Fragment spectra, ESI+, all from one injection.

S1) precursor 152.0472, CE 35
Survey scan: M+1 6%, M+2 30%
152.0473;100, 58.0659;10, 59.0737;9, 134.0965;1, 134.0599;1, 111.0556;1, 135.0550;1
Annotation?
[M+K]+ of C6H11NO; best candidate, uncertain: Caprolactam, OC1=NCCCCC1. Another ion of the same compound would help confirm this. Retention time: 17.3 min.
Peaks:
152.0473 C6H11KNO+ precursor
58.0659 C3H8N+

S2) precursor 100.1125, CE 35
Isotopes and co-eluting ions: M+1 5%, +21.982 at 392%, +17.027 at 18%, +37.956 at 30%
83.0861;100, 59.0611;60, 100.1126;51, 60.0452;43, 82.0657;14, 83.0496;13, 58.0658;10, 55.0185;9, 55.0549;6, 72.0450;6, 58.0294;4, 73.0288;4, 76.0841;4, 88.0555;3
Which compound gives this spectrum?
Ion formula C6H14N+; adduct and structure open. Retention time: 16.7 min.

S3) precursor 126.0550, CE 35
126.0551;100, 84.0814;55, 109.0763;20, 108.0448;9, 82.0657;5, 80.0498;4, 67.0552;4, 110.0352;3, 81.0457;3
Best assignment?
Ion C6H8NO2+, likely [M+H]+ of C6H7NO2; structure open. The spectrum may be mixed. Retention time: 17.2 min.

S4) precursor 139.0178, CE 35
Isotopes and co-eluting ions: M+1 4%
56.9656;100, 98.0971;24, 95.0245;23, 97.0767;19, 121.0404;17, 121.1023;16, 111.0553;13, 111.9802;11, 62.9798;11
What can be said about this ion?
No formula scored well. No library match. Retention time: 16.7 min.

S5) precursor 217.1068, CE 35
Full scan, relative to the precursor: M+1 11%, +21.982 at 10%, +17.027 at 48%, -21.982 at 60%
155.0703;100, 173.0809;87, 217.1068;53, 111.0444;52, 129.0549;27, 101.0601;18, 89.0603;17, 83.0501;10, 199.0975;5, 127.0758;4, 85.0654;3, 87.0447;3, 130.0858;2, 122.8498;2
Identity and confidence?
[M+H]+ of C10H16O5; best candidate, uncertain: Lactone G (AA-DEG), O=C1CCCCC(=O)OCCOCCO1. Retention time: 16.6 min.
Peaks:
217.1068 C10H17O5+ precursor
199.0975 C10H15O4+
173.0809 C8H13O4+
155.0703 C8H11O3+
129.0549 C6H9O3+
127.0758 C7H11O2+
111.0444 C6H7O2+
101.0601 C5H9O2+
89.0603 C4H9O2+
83.0501 C5H7O+
Ranked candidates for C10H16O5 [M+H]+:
Lactone G (AA-DEG), O=C1CCCCC(=O)OCCOCCO1 (0.62)
something else (0.38)

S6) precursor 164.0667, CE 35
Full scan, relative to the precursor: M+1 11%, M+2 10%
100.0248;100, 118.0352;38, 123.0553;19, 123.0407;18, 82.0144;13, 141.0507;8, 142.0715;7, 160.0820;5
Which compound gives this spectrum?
Likely magnesium adduct ion: MgC6H10N3O+. Retention time: 16.6 min.

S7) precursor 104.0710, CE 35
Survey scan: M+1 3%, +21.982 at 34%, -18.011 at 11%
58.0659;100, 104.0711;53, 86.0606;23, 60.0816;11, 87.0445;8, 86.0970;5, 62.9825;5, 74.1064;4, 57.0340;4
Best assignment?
[M+H]+ of C4H9NO2; a weak lead is 3-aminoisobutanoic acid, CC(CN)C(=O)O or something close to it. Retention time: 16.8 min.
Peaks:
104.0711 C4H10NO2+ precursor
87.0445 C4H7O2+
86.0606 C4H8NO+
60.0816 C3H10N+
58.0659 C3H8N+
Ranked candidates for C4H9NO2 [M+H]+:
3-aminoisobutanoic acid, CC(CN)C(=O)O (0.35)
something else (0.65)

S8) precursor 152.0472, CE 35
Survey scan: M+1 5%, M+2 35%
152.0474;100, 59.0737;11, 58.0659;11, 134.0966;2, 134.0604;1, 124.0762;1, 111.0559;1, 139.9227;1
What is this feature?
[M+K]+ of C6H11NO; best candidate, uncertain: Caprolactam, OC1=NCCCCC1. Another ion of the same compound would help confirm this. Retention time: 16.5 min.
Peaks:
152.0474 C6H11KNO+ precursor
58.0659 C3H8N+

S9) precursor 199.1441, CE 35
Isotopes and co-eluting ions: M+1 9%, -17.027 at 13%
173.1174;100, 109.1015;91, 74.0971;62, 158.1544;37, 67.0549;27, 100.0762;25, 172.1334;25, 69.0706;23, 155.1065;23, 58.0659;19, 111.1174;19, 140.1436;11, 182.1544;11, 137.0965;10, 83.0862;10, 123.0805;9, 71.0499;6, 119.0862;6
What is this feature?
Ion formula C10H19N2O2+; adduct and structure open. Retention time: 17.0 min.
Peaks:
172.1334 C9H18NO2+
155.1065 C9H15O2+
140.1436 C9H18N+
137.0965 C9H13O+
123.0805 C8H11O+
119.0862 C9H11+
111.1174 C8H15+
109.1015 C8H13+
100.0762 C5H10NO+
83.0862 C6H11+
74.0971 C4H12N+
71.0499 C4H7O+
69.0706 C5H9+
67.0549 C5H7+
58.0659 C3H8N+

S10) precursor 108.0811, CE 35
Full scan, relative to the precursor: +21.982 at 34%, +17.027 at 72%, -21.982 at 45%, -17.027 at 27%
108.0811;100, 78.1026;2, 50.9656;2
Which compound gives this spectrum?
Ion formula probably C7H10N+. Another ion of the same compound would help confirm this. Retention time: 17.8 min.

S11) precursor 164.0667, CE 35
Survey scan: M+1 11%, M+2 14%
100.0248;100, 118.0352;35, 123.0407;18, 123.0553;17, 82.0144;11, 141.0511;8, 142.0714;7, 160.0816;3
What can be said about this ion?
Likely magnesium adduct ion: MgC6H10N3O+. Retention time: 17.4 min.

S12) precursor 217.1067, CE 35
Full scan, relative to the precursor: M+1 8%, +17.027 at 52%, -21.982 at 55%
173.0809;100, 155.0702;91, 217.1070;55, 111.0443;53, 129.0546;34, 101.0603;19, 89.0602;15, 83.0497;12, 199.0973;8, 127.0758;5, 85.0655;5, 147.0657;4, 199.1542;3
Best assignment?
[M+H]+ of C10H16O5; best candidate, uncertain: Lactone G (AA-DEG), O=C1CCCCC(=O)OCCOCCO1. Retention time: 17.4 min.
Peaks:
217.1070 C10H17O5+ precursor
199.0973 C10H15O4+
173.0809 C8H13O4+
155.0702 C8H11O3+
147.0657 C6H11O4+
129.0546 C6H9O3+
127.0758 C7H11O2+
111.0443 C6H7O2+
101.0603 C5H9O2+
89.0602 C4H9O2+
85.0655 C5H9O+
83.0497 C5H7O+
Ranked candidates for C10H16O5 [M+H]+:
Lactone G (AA-DEG), O=C1CCCCC(=O)OCCOCCO1 (0.62)
something else (0.38)

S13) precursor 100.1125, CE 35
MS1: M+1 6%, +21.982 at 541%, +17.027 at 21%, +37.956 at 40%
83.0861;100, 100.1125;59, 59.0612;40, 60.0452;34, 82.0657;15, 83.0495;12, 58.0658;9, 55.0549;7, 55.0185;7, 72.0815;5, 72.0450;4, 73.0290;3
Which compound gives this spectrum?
Ion formula C6H14N+; adduct and structure open. Retention time: 17.4 min.

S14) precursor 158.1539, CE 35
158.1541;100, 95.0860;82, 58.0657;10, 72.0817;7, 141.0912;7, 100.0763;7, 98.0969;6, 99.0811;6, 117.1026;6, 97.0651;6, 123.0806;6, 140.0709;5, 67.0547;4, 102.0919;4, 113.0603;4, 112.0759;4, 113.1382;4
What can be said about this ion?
Ion C9H20NO+, likely [M+H]+ of C9H19NO; structure open. The spectrum may be mixed. Retention time: 17.6 min.
Peaks:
158.1541 C9H20NO+ precursor
102.0919 C5H12NO+
100.0763 C5H10NO+
99.0811 C6H11O+
98.0969 C6H12N+
95.0860 C7H11+
72.0817 C4H10N+
67.0547 C5H7+
58.0657 C3H8N+

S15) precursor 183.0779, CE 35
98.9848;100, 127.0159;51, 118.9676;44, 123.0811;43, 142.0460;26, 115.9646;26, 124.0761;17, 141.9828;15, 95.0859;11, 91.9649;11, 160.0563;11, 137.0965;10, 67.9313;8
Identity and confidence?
[M+H]+ of C6H15O4P; a weak lead is Triethyl phosphate, CCOP(=O)(OCC)OCC or something close to it. The spectrum may be mixed. Retention time: 16.6 min.

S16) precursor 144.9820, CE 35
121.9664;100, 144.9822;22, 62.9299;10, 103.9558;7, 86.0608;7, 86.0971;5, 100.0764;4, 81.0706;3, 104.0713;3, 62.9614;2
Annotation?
No formula scored well. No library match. Retention time: 16.8 min.

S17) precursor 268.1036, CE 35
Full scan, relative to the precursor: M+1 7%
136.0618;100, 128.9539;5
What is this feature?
Ion formula C10H14N5O4+; adduct and structure open. This scan alone may not settle the call. Retention time: 16.8 min.
Ranked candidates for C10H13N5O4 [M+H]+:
Adenosine, Nc1ncnc2c1ncn2C1OC(CO)C(O)C1O (0.22)
something else (0.78)

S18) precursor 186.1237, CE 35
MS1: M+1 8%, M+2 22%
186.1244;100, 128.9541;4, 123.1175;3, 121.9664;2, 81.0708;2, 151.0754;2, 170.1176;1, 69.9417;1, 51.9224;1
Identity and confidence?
Fragments with one fitting formula: 81.0708 C6H9+. No formula scored well. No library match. Retention time: 17.1 min.

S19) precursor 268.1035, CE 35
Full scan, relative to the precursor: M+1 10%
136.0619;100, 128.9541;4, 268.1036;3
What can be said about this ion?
Ion formula C10H14N5O4+; adduct and structure open. This scan alone may not settle the call. Retention time: 17.6 min.
Ranked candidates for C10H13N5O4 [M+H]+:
Adenosine, Nc1ncnc2c1ncn2C1OC(CO)C(O)C1O (0.22)
2-(hydroxymethyl)-5-(2-imino-1H-purin-9-yl)oxolane-3,4-diol, N=c1nc2c(c[nH]1)ncn2C1OC(CO)C(O)C1O (0.03)
2-(6-aminopurin-9-yl)-5-methoxyoxolane-3,4-diol, COC1OC(n2cnc3c(N)ncnc32)C(O)C1O (0.03)
something else (0.72)

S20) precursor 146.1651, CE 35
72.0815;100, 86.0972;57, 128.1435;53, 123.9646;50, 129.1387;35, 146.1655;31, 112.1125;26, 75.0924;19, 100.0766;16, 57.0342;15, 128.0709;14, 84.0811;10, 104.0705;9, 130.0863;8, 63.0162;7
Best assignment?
Precursor loses NH3 to 129.1387. Fragments with one fitting formula: 129.1387 C7H17N2+, 86.0972 C5H12N+, 75.0924 C3H11N2+, 72.0815 C4H10N+. No formula scored well. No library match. The spectrum may be mixed. Retention time: 17.8 min.

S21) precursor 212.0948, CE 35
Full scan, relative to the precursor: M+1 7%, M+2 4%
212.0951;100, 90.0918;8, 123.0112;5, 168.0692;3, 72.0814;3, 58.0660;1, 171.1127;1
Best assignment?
Ion formula C7H18NO4S+; adduct and structure open. Class: Organic sulfonic acids and derivatives. Retention time: 17.5 min.
Peaks:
212.0951 C7H18NO4S+ precursor
168.0692 C5H14NO3S+
123.0112 C3H7O3S+
90.0918 C4H12NO+
72.0814 C4H10N+
58.0660 C3H8N+
Ranked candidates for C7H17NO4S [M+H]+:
C[N+](C)(CCO)CCCS(=O)(=O)[O-] (0.30)
something else (0.70)

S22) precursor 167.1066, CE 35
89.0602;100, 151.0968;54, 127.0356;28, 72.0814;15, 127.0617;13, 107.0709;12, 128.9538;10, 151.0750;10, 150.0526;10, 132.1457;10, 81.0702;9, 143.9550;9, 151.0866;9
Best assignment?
Precursor loses C6H6 to 89.0602. Fragments with one fitting formula: 89.0602 C4H9O2+, 81.0702 C6H9+, 72.0814 C4H10N+. No formula scored well. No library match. The spectrum may be mixed. Retention time: 18.0 min.

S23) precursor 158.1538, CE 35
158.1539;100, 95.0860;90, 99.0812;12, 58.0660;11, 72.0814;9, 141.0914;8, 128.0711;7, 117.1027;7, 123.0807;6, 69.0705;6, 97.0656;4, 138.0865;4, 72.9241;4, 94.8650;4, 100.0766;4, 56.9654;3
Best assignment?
Ion C9H20NO+, likely [M+H]+ of C9H19NO; structure open. The spectrum may be mixed. Retention time: 16.9 min.
Peaks:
158.1539 C9H20NO+ precursor
100.0766 C5H10NO+
99.0812 C6H11O+
95.0860 C7H11+
72.0814 C4H10N+
69.0705 C5H9+
58.0660 C3H8N+

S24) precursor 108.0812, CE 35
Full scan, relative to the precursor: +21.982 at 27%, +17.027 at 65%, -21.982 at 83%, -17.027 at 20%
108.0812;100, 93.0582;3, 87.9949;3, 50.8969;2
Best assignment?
Ion C7H10N+, likely [M+H]+ of C7H9N; structure open. Retention time: 16.5 min.

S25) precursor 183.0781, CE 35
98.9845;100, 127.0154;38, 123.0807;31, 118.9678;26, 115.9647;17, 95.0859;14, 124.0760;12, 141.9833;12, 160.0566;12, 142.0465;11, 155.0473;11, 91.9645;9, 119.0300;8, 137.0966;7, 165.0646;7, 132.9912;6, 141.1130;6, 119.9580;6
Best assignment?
[M+H]+ of C6H15O4P; a weak lead is Triethyl phosphate, CCOP(=O)(OCC)OCC or something close to it. Class: Organic phosphoric acids and derivatives. The spectrum may be mixed. Retention time: 17.3 min.
Peaks:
155.0473 C4H12O4P+
127.0154 C2H8O4P+
98.9845 H4O4P+
Ranked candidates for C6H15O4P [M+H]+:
Triethyl phosphate, CCOP(=O)(OCC)OCC (0.37)
something else (0.63)

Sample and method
Run details: a blank or control run
